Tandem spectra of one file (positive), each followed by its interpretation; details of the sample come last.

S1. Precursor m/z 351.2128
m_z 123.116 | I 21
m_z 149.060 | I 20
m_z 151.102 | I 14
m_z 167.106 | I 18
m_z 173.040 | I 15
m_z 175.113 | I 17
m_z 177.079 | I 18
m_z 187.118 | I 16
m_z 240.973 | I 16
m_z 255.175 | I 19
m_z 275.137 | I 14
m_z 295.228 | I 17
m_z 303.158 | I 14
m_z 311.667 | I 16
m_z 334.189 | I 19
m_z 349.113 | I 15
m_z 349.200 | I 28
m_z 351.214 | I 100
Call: Best ion formula, uncertain: C20H31O5+. A better scan would help confirm this. RT 270 s.

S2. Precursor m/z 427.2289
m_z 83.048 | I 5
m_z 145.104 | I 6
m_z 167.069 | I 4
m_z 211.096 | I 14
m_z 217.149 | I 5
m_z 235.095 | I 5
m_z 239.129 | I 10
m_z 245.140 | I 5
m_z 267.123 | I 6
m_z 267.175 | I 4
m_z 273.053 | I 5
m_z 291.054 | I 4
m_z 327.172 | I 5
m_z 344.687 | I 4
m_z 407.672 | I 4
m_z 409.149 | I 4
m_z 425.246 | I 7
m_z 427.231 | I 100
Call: Best ion formula, uncertain: C20H36NaO8+. RT 247 s.
Peaks:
- 235.095 = C11H16NaO4+
- 239.129 = C13H19O4+
- 245.140 = C12H21O5+
- 267.123 = C12H20NaO5+
- 427.231 = C20H36NaO8+ precursor

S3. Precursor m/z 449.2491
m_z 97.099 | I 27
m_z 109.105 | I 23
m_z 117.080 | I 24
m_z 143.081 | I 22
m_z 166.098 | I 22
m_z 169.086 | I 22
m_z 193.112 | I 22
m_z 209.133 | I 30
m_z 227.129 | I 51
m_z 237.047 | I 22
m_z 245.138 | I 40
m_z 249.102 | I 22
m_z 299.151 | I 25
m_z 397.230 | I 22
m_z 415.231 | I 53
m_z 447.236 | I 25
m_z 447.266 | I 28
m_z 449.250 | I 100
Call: Best ion formula, uncertain: C25H37O7+. A better scan would help confirm this. RT 259 s.

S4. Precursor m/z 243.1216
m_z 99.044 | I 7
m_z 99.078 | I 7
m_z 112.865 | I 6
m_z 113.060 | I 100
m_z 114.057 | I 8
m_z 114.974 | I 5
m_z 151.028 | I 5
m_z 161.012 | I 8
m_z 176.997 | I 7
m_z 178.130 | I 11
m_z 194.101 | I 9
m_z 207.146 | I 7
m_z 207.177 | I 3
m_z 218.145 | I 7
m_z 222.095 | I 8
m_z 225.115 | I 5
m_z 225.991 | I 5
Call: Best ion formula, uncertain: C12H19O5+. Another ion of the same compound would help confirm this. Confidence 0.81. RT 273 s.
Peaks:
- 99.044 = C5H7O2+
- 113.060 = C6H9O2+

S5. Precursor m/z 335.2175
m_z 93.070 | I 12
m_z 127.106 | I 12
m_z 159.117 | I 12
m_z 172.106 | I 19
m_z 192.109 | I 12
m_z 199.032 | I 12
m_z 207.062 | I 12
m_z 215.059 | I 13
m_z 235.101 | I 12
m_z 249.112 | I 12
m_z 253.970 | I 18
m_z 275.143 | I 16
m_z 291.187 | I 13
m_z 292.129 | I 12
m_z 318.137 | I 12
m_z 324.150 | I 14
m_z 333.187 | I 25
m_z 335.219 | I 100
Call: Best ion formula, uncertain: C20H31O4+. A better scan would help confirm this. Some main peaks are unassigned, so the spectrum may be mixed. RT 281 s.

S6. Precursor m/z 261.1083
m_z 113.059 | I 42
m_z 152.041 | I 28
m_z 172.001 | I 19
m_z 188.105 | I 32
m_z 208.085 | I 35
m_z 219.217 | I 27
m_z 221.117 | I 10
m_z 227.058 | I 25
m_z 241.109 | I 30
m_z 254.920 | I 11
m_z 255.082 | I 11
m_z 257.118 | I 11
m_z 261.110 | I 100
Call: Best ion formula, uncertain: C13H18NaO4+. Another ion of the same compound would help confirm this. RT 278 s.

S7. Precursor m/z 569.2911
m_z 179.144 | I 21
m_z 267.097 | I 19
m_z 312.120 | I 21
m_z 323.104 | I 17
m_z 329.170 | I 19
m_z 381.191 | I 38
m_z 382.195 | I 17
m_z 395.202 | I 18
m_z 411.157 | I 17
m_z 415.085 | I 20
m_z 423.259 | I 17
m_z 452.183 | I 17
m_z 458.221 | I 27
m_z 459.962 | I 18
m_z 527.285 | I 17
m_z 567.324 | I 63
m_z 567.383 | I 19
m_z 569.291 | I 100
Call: Losses from the precursor: C2H2O to 527.285. RT 286 s.

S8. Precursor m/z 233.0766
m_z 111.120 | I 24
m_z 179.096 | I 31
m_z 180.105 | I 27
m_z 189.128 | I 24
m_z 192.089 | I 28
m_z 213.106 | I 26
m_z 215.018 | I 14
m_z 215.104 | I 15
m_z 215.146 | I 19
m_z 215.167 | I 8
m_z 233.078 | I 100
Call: Best ion formula, uncertain: C11H14NaO4+. A better scan would help confirm this. Some main peaks are unassigned, so the spectrum may be mixed. RT 264 s.

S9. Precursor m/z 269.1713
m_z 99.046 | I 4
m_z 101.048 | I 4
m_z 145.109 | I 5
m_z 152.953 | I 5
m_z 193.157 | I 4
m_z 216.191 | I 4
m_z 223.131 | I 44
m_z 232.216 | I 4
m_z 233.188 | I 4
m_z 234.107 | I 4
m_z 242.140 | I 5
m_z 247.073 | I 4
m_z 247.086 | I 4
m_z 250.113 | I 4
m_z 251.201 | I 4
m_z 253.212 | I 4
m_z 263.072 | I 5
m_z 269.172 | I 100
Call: Losses from the precursor: C2H6O to 223.131. RT 284 s.

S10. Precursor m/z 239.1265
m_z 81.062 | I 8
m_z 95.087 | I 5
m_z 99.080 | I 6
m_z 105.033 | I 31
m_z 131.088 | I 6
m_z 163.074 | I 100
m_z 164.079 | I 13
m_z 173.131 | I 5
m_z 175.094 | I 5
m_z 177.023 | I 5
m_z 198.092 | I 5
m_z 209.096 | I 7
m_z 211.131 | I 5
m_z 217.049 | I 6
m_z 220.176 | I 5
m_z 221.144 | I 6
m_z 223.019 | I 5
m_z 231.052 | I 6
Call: Best ion formula, uncertain: C13H19O4+. Confidence 0.57. RT 243 s.
Peaks:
- 95.087 = C7H11+
- 99.080 = C6H11O+
- 105.033 = C7H5O+
- 163.074 = C10H11O2+ (loss of C3H8O2)
- 211.131 = C12H19O3+ (loss of CO)
Candidates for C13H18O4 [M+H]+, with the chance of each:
- 1-(2-hydroxypropoxy)propan-2-yl benzoate, CC(O)COCC(C)OC(=O)c1ccccc1: 11%
- 1-(1-hydroxypropan-2-yloxy)propan-2-yl benzoate, CC(CO)OCC(C)OC(=O)c1ccccc1: 4%
- none of these: 85%

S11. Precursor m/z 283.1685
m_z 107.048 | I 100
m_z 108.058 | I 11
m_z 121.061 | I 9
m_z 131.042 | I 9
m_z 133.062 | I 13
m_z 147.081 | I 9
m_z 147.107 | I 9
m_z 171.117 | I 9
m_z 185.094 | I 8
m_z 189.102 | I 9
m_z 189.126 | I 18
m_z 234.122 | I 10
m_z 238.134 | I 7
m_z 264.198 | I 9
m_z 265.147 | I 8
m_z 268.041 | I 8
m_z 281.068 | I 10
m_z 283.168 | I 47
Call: Ion C19H23O2+, likely [M+H]+ of C19H22O2; structure open. Confidence 0.71. RT 260 s.
Peaks:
- 107.048 = C7H7O+
- 147.081 = C10H11O+
- 171.117 = C13H15+
- 189.126 = C13H17O+ (loss of C6H6O)

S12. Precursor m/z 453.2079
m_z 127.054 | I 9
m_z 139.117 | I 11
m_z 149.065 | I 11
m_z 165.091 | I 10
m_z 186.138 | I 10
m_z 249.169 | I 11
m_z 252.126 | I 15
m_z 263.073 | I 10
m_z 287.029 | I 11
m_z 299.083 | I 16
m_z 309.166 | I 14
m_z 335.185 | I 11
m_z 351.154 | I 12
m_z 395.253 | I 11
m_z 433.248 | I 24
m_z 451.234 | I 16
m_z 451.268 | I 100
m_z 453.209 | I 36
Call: Best ion formula, uncertain: C21H34NaO9+. Another ion of the same compound would help confirm this. Some main peaks are unassigned, so the spectrum may be mixed. RT 245 s.

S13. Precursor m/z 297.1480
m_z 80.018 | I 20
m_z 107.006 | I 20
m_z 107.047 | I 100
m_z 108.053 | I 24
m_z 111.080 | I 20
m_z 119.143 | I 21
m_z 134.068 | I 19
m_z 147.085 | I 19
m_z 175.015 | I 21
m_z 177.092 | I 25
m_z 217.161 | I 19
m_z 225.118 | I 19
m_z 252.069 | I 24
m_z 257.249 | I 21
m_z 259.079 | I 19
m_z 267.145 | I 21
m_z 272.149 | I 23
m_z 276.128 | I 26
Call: Best ion formula, uncertain: C19H21O3+. Some main peaks are unassigned, so the spectrum may be mixed. RT 263 s.

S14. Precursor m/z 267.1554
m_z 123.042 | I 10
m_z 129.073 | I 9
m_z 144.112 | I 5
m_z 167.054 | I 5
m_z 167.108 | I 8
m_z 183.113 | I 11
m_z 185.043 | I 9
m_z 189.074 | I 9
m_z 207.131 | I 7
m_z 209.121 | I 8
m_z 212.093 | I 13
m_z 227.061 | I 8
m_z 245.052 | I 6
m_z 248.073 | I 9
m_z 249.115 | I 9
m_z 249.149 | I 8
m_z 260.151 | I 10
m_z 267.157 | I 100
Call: Best ion formula, uncertain: C15H23O4+. A better scan would help confirm this. RT 252 s.

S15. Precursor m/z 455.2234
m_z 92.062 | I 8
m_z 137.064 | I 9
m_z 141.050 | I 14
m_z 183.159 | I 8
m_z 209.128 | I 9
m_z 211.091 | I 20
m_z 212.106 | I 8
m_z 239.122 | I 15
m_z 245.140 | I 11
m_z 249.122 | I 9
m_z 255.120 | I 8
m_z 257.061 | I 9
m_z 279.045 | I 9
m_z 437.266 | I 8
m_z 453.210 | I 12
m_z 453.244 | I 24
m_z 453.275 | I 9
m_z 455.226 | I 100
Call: Composition C21H36NaO9+; not identified further. Another ion of the same compound would help confirm this. RT 255 s.

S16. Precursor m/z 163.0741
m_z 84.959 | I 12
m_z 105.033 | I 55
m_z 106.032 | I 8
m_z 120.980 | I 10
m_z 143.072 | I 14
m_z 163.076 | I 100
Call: Best ion formula, uncertain: C10H11O2+. May be an in-source fragment. Confidence 0.90. RT 246 s.
Peaks:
- 105.033 = C7H5O+ (loss of C3H6O)
- 163.076 = C10H11O2+ precursor

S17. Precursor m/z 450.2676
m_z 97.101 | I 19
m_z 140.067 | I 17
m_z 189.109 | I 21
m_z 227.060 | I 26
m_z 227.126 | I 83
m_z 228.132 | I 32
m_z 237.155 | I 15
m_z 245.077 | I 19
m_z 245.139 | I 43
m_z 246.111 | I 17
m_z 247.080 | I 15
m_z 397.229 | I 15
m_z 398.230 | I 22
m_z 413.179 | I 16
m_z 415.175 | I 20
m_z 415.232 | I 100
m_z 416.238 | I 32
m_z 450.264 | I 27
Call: Best ion formula, uncertain: C21H40NO9+. RT 260 s.
Peaks:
- 97.101 = C7H13+
- 227.126 = C12H19O4+
- 245.139 = C12H21O5+
- 246.111 = C14H16NO3+
- 247.080 = C10H15O7+
- 415.232 = C21H35O8+ (loss of H2O + NH3)

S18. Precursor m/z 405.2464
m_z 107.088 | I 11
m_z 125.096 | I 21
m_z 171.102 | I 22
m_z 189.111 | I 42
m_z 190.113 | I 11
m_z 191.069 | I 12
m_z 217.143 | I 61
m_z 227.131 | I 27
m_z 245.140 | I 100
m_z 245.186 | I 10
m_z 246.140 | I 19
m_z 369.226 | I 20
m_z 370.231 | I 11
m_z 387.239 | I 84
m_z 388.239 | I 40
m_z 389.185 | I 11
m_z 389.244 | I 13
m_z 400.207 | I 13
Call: Best ion formula, uncertain: C20H37O8+. RT 247 s.
Peaks:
- 125.096 = C8H13O+
- 171.102 = C9H15O3+
- 189.111 = C9H17O4+
- 191.069 = C11H11O3+
- 217.143 = C11H21O4+
- 227.131 = C12H19O4+
- 245.140 = C12H21O5+
- 369.226 = C20H33O6+ (loss of 2 H2O)
- 387.239 = C20H35O7+ (loss of H2O)

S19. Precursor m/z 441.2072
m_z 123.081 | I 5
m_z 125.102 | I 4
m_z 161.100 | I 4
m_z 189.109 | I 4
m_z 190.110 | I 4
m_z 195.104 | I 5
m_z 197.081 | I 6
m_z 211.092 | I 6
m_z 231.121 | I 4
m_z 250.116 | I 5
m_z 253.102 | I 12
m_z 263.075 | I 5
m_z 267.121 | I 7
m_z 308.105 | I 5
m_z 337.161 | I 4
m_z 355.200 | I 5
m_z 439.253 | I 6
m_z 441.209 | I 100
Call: Best ion formula, uncertain: C20H34NaO9+. RT 243 s.
Peaks:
- 123.081 = C8H11O+
- 211.092 = C9H16NaO4+
- 253.102 = C11H18NaO5+
- 355.200 = C15H31O9+ (loss of C5H3Na)
- 441.209 = C20H34NaO9+ precursor

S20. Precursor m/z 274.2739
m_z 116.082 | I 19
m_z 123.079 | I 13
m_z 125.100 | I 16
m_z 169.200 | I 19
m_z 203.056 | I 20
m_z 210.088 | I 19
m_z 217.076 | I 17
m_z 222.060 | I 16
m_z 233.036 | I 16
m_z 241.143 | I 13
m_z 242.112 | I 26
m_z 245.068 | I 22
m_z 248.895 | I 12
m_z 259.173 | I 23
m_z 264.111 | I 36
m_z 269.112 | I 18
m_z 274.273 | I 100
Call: Best ion formula, uncertain: C16H36NO2+. A better scan would help confirm this. Some main peaks are unassigned, so the spectrum may be mixed. RT 280 s.

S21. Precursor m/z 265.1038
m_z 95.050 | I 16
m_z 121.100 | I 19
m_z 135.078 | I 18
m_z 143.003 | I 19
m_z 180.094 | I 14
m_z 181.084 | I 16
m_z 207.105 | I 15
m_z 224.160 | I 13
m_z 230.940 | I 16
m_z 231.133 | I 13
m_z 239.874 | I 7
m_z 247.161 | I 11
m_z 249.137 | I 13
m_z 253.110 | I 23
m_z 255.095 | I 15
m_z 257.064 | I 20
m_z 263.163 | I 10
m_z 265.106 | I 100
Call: Best ion formula, uncertain: C12H18NaO5+. Another ion of the same compound would help confirm this. RT 275 s.

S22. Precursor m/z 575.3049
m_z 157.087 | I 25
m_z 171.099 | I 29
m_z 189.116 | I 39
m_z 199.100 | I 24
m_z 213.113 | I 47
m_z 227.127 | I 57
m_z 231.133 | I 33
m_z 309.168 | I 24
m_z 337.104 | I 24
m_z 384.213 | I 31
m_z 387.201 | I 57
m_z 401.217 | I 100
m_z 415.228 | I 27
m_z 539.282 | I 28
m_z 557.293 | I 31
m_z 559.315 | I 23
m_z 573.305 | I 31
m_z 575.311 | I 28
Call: Best ion formula, uncertain: C28H47O12+. RT 291 s.
Peaks:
- 157.087 = C8H13O3+
- 213.113 = C11H17O4+
- 227.127 = C12H19O4+
- 309.168 = C17H25O5+
- 387.201 = C19H31O8+
- 401.217 = C20H33O8+
- 415.228 = C21H35O8+
- 539.282 = C28H43O10+ (loss of 2 H2O)
- 557.293 = C28H45O11+ (loss of H2O)

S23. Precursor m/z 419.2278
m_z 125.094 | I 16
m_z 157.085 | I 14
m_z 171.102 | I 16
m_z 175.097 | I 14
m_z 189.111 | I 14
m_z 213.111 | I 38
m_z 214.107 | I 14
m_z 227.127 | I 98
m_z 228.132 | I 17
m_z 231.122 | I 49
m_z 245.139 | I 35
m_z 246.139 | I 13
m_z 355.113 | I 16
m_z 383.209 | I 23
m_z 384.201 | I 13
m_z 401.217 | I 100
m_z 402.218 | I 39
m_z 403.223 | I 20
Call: Best ion formula, uncertain: C20H35O9+. RT 246 s.
Peaks:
- 157.085 = C8H13O3+
- 171.102 = C9H15O3+
- 175.097 = C8H15O4+
- 189.111 = C9H17O4+
- 213.111 = C11H17O4+
- 227.127 = C12H19O4+
- 231.122 = C11H19O5+
- 245.139 = C12H21O5+
- 383.209 = C20H31O7+ (loss of 2 H2O)
- 401.217 = C20H33O8+ (loss of H2O)

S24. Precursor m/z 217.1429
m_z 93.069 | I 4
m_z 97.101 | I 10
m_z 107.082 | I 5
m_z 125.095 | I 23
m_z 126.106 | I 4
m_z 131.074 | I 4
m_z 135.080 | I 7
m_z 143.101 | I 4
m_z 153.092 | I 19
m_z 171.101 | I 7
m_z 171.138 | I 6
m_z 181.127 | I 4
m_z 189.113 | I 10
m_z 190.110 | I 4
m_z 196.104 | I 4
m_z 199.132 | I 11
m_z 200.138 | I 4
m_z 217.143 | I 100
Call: Tentatively azelaic acid monoethyl ester, CCOC(=O)CCCCCCCC(=O)O (C11H20O4, [M+H]+). Confidence 0.68. RT 257 s.
Peaks:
- 93.069 = C7H9+
- 97.101 = C7H13+
- 125.095 = C8H13O+ (loss of C3H8O3)
- 135.080 = C9H11O+ (loss of C2H10O3)
- 153.092 = C9H13O2+ (loss of C2H8O2)
- 171.101 = C9H15O3+ (loss of C2H6O)
- 171.138 = C10H19O2+ (loss of CH2O2)
- 189.113 = C9H17O4+ (loss of C2H4)
- 199.132 = C11H19O3+ (loss of H2O)
- 217.143 = C11H21O4+ precursor
Candidates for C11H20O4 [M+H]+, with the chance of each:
- azelaic acid monoethyl ester, CCOC(=O)CCCCCCCC(=O)O: 68%
- none of these: 32%

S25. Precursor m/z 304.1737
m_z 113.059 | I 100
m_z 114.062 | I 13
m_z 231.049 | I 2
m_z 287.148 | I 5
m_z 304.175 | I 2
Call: Best ion formula, uncertain: C14H26NO6+. A better scan would help confirm this. Confidence 0.71. RT 273 s.
Peaks:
- 113.059 = C6H9O2+
- 287.148 = C14H23O6+ (loss of NH3)
- 304.175 = C14H26NO6+ precursor

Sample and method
Acquired on: maXis
Method: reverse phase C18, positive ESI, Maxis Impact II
Run type: blank
Data set: Lululemon clothes study
